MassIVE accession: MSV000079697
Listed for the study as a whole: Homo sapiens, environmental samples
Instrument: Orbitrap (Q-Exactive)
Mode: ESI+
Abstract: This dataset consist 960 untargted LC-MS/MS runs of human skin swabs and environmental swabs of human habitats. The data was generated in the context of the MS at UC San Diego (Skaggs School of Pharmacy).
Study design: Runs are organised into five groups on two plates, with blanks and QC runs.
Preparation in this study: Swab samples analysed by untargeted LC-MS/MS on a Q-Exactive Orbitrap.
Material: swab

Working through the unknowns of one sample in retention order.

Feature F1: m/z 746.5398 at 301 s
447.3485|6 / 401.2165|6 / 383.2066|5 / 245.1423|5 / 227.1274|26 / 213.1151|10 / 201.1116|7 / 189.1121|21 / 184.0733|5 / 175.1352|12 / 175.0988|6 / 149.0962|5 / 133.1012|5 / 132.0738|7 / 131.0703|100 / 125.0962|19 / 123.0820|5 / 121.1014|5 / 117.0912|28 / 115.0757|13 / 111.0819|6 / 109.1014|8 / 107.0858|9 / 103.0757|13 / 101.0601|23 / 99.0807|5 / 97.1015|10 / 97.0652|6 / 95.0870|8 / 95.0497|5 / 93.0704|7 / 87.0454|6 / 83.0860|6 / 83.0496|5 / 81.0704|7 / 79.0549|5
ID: Fragments with one fitting formula: 149.0962 C10H13O+, 131.0703 C6H11O3+, 117.0912 C6H13O2+, 115.0757 C6H11O2+, 109.1014 C8H13+, 107.0858 C8H11+, 103.0757 C5H11O2+, 101.0601 C5H9O2+, 99.0807 C6H11O+, 97.1015 C7H13+, 97.0652 C6H9O+, 95.0497 C6H7O+, 93.0704 C7H9+, 83.0860 C6H11+, 83.0496 C5H7O+, 81.0704 C6H9+, 79.0549 C6H7+. Formula candidates: C40H76NO11+, score 0.44.

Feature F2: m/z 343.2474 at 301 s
343.2477|65 "C19H35O5+ precursor" / 240.2318|18 / 199.1357|11 / 189.1143|10 / 163.1119|9 "C11H15O+" / 163.0753|24 "C10H11O2+" / 155.1064|12 "C9H15O2+" / 155.0702|13 "C8H11O3+" / 151.1115|13 "C10H15O+" / 150.0631|14 / 149.0596|100 "C9H9O2+" / 147.1187|10 / 143.1086|15 / 137.0961|11 "C9H13O+" / 135.1169|13 "C10H15+" / 133.1011|17 "C10H13+" / 127.1118|65 "C8H15O+" / 125.0962|73 / 123.1170|9 "C9H15+" / 121.1028|15 / 119.0859|12 "C9H11+" / 115.0755|31 "C6H11O2+" / 111.0819|9 / 109.1015|54 "C8H13+" / 107.0859|41 "C8H11+" / 106.0383|10 / 105.0338|88 "C7H5O+" / 99.0931|15 / 97.1016|73 "C7H13+" / 97.0651|10 "C6H9O+" / 95.0860|42 "C7H11+" / 95.0496|15 "C6H7O+" / 93.0703|23 "C7H9+" / 83.0860|44 "C6H11+" / 81.0704|41 "C6H9+" / 79.0548|38 "C6H7+"
ID: Likely formula C19H34O5 ([M+H]+, ion C19H35O5+).

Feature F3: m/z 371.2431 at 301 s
371.2423|60 "C20H35O6+ precursor" / 269.2659|9 / 268.2630|39 / 229.1466|6 / 227.1275|15 "C12H19O4+" / 190.1154|6 / 189.1119|43 "C9H17O4+" / 173.1196|6 / 173.0808|9 "C8H13O4+" / 171.1017|10 "C9H15O3+" / 153.0909|8 "C9H13O2+" / 143.1066|11 "C8H15O2+" / 137.0977|7 / 135.1170|5 "C10H15+" / 135.0803|10 / 133.1011|6 "C10H13+" / 127.1117|31 "C8H15O+" / 126.1012|7 / 125.0962|68 / 121.1013|7 "C9H13+" / 119.0871|5 / 111.0807|32 "C7H11O+" / 109.1014|41 "C8H13+" / 107.0858|25 "C8H11+" / 105.0701|6 "C8H9+" / 97.1015|59 "C7H13+" / 95.0859|18 "C7H11+" / 95.0495|12 "C6H7O+" / 94.0747|6 / 93.0703|100 "C7H9+" / 91.0556|21 / 85.0653|6 "C5H9O+" / 83.0861|26 "C6H11+" / 83.0497|5 "C5H7O+" / 81.0704|21 "C6H9+" / 79.0548|10 "C6H7+"
ID: Likely formula C20H34O6 ([M+H]+, ion C20H35O6+).

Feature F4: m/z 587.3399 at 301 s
570.3333|9 / 569.3312|19 "C30H49O10+" / 543.3511|10 "C29H51O9+" / 415.2319|17 "C21H35O8+" / 400.2402|10 / 399.2375|41 "C21H35O7+" / 397.2214|22 "C21H33O7+" / 383.2130|9 / 381.2284|11 "C21H33O6+" / 245.1422|11 / 228.1308|15 / 227.1274|100 "C12H19O4+" / 213.1152|17 / 189.1120|69 "C9H17O4+" / 175.0988|11 / 173.1194|9 / 171.1015|16 "C9H15O3+" / 153.0930|15 / 143.1065|13 "C8H15O2+" / 135.0805|12 / 133.1011|11 "C10H13+" / 125.0962|82 / 123.0820|11 / 121.1029|9 / 111.0807|15 "C7H11O+" / 109.1014|35 "C8H13+" / 107.0858|26 "C8H11+" / 99.0444|10 "C5H7O2+" / 97.1015|48 "C7H13+" / 95.0859|17 "C7H11+" / 93.0703|14 "C7H9+" / 87.0454|11 / 83.0869|21 / 83.0497|9 "C5H7O+" / 81.0704|20 "C6H9+" / 79.0547|10 "C6H7+"
ID: Ion formula probably C30H51O11+.

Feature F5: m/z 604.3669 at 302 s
570.3348|9 / 569.3307|26 "C30H49O10+" / 551.3182|8 / 416.2364|7 / 415.2314|20 "C21H35O8+" / 400.2406|10 / 399.2371|39 "C21H35O7+" / 398.2249|9 / 397.2211|25 "C21H33O7+" / 383.2124|7 / 381.2349|7 / 245.1421|10 / 228.1308|17 / 227.1274|100 "C12H19O4+" / 213.1152|11 "C14H15NO+•" / 189.1119|60 "C9H17O4+" / 175.0989|6 / 173.1194|8 / 171.1038|14 "C12H13N+•" / 153.0909|12 "C9H13O2+" / 143.1065|8 "C8H15O2+" / 135.0804|11 / 126.1012|6 / 125.0961|66 / 123.0806|8 / 111.0806|9 "C7H11O+" / 109.1014|28 "C8H13+" / 107.0858|17 "C8H11+" / 97.1016|38 "C7H13+" / 95.0859|14 "C7H11+" / 95.0496|6 "C6H7O+" / 93.0703|10 "C7H9+" / 83.0869|16 / 83.0497|6 "C5H7O+" / 81.0712|11 / 79.0548|8 "C6H7+"
ID: Ion formula probably C30H54NO11+.

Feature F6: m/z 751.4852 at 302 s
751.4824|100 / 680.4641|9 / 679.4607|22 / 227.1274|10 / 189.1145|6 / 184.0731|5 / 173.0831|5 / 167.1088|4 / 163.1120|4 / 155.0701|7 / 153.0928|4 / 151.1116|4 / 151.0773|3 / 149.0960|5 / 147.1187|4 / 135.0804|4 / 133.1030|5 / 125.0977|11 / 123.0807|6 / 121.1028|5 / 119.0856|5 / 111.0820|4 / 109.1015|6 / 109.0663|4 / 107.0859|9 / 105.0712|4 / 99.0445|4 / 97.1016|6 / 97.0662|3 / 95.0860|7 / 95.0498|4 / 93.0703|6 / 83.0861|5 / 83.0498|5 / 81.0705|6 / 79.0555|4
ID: Fragments with one fitting formula: 163.1120 C11H15O+, 149.0960 C10H13O+, 119.0856 C9H11+, 109.1015 C8H13+, 107.0859 C8H11+, 99.0445 C5H7O2+, 97.1016 C7H13+, 95.0860 C7H11+, 95.0498 C6H7O+, 93.0703 C7H9+, 83.0861 C6H11+, 83.0498 C5H7O+, 81.0705 C6H9+.

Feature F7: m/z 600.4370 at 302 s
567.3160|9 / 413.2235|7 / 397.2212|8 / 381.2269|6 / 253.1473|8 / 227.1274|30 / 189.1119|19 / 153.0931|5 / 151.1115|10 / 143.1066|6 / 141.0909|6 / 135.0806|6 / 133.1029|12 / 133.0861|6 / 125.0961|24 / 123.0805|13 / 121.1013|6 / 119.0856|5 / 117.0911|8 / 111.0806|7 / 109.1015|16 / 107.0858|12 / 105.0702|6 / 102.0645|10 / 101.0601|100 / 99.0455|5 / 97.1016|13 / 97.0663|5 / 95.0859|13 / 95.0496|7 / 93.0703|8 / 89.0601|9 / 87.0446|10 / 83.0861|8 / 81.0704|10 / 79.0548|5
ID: Fragments with one fitting formula: 143.1066 C8H15O2+, 141.0909 C8H13O2+, 133.0861 C6H13O3+, 121.1013 C9H13+, 119.0856 C9H11+, 117.0911 C6H13O2+, 111.0806 C7H11O+, 109.1015 C8H13+, 107.0858 C8H11+, 105.0702 C8H9+, 101.0601 C5H9O2+, 97.1016 C7H13+, 95.0859 C7H11+, 95.0496 C6H7O+, 93.0703 C7H9+, 89.0601 C4H9O2+, 87.0446 C4H7O2+, 83.0861 C6H11+, 81.0704 C6H9+, 79.0548 C6H7+. Formula candidates: C35H58N3O5+, score 0.27.

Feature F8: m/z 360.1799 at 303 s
342.2708|2 / 203.1807|2 / 189.1280|1 / 171.1178|1 / 159.1188|2 / 151.1133|1 / 150.0651|16 / 149.1345|3 / 149.0597|100 "C9H9O2+" / 147.1184|3 / 139.1133|2 / 135.1185|3 / 135.0820|1 / 133.1028|3 / 127.1135|2 / 125.0978|5 / 123.0819|3 / 121.1013|6 "C9H13+" / 119.0871|3 / 115.0768|3 / 111.0817|1 / 109.1015|6 "C8H13+" / 109.0664|3 / 107.0859|6 "C8H11+" / 106.0502|48 / 105.0714|3 / 105.0338|15 "C7H5O+" / 99.0817|1 / 99.0456|1 / 95.0861|6 "C7H11+" / 95.0502|1 / 93.0713|4 / 88.0399|7 / 85.0659|2 / 83.0866|1 / 81.0704|4
ID: Ion formula probably C20H26NO5+. This scan alone may not settle the call.
